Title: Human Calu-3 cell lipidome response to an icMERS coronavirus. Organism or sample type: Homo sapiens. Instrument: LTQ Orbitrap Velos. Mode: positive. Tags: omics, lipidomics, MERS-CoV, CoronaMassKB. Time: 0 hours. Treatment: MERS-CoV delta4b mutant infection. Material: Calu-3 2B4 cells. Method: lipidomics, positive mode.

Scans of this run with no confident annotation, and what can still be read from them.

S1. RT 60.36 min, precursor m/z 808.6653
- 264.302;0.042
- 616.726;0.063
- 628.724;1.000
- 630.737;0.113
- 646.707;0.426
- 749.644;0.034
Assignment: Composition C48H90NO8+; not identified further. A better scan would help confirm this. Some main peaks are unassigned, so the spectrum may be mixed.

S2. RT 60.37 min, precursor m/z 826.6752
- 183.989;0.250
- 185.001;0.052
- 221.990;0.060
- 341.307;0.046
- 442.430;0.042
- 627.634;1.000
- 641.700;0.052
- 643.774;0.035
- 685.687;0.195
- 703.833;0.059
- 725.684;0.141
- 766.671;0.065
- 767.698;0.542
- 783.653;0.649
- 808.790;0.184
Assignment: Tentative composition C48H92NO9+. A better scan would help confirm this.

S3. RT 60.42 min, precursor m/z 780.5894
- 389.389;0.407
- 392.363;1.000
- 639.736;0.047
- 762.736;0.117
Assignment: Probably PE 40:3, C45H84NO8P, as [M+H-H2O]+. Estimated probability 0.72.

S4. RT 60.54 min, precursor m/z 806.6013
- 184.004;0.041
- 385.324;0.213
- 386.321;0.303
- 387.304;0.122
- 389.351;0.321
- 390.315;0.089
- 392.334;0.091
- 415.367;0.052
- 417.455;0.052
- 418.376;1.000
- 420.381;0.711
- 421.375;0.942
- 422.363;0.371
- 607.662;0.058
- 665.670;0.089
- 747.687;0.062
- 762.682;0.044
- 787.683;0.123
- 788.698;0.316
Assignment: Tentative composition C47H85NO7P+. A better scan would help confirm this.

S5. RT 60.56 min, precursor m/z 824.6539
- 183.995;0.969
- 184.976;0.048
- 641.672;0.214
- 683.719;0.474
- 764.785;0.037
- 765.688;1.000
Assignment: Composition C48H91NO7P+; not identified further. A better scan would help confirm this.

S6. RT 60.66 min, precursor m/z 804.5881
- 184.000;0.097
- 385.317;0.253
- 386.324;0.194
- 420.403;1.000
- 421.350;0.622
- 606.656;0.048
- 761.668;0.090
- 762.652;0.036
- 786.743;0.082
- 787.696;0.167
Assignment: Tentative composition C47H83NO7P+. A better scan would help confirm this. Some main peaks are unassigned, so the spectrum may be mixed.

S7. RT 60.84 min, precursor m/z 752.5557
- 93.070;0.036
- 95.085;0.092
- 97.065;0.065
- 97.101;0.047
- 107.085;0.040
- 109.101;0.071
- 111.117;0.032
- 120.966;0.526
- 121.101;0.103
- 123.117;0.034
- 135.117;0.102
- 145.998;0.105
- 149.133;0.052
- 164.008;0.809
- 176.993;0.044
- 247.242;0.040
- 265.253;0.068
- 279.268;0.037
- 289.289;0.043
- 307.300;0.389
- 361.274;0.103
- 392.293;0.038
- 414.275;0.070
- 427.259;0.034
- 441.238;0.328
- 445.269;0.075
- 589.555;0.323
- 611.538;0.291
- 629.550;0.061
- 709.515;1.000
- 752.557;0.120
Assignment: Mass differences fit C2H8NO4P to 611.538. By mass alone: 149.133 C11H17+, 135.117 C10H15+, 121.101 C9H13+, 109.101 C8H13+, 97.065 C6H9O+, 95.085 C7H11+.

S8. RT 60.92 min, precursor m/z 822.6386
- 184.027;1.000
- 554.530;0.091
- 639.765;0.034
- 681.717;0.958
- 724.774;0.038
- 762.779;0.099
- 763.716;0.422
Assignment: Tentative composition C48H89NO7P+. A better scan would help confirm this. Some main peaks are unassigned, so the spectrum may be mixed.

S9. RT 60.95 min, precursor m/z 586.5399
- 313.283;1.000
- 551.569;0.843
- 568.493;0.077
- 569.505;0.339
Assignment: Composition C35H72NO5+; not identified further. Some main peaks are unassigned, so the spectrum may be mixed.

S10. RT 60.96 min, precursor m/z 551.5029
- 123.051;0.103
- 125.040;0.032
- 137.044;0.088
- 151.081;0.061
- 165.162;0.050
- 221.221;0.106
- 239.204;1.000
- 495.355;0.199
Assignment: Tentative composition C35H67O4+. A better scan would help confirm this.

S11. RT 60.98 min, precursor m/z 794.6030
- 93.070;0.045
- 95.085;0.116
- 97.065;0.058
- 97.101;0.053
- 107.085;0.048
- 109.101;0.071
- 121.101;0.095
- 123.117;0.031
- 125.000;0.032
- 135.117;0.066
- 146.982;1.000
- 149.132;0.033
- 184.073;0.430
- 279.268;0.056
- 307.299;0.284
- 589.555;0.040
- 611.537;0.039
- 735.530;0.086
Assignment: Tentatively the lipid PC O-36:2 (C44H86NO7P, [M+Na]+). Estimated probability 0.65.
Annotated peaks: m/z 735.530 C41H77NaO7P+ (loss of C3H9N); m/z 307.299 C21H39O+; m/z 279.268 C19H35O+; m/z 146.982 C2H5NaO4P+; m/z 135.117 C10H15+; m/z 121.101 C9H13+; m/z 109.101 C8H13+; m/z 107.085 C8H11+; m/z 97.101 C7H13+; m/z 97.065 C6H9O+; m/z 95.085 C7H11+; m/z 93.070 C7H9+

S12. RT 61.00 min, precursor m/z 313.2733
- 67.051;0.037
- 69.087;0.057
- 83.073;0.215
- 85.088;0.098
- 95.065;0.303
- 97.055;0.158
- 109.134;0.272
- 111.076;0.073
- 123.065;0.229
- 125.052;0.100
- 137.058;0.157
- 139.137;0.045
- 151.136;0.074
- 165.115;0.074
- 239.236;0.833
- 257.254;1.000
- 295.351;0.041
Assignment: Tentative composition C19H37O3+. Some main peaks are unassigned, so the spectrum may be mixed.

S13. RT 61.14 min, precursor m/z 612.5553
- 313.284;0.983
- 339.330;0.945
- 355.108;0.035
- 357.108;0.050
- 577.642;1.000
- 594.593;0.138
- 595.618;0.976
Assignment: Tentative composition C37H74NO5+. A better scan would help confirm this. Some main peaks are unassigned, so the spectrum may be mixed.

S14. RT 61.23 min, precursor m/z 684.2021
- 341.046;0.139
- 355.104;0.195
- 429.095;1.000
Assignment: Reads as siloxane background ion. Estimated probability 0.95.

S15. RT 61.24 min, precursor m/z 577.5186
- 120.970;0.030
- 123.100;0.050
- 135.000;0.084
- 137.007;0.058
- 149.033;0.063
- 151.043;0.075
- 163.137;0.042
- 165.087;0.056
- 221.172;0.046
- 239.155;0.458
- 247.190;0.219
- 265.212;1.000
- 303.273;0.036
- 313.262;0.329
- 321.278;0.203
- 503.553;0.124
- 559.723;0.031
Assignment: Tentative composition C37H69O4+. A better scan would help confirm this.

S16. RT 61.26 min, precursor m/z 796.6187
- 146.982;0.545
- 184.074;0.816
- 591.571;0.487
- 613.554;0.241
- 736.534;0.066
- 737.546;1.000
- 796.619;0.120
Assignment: Tentative composition C44H88NNaO7P+. Estimated probability 0.80.
Annotated peaks: m/z 796.619 precursor; m/z 737.546 C41H79NaO7P+ (loss of C3H9N); m/z 591.571 C39H75O3+; m/z 146.982 C2H5NaO4P+
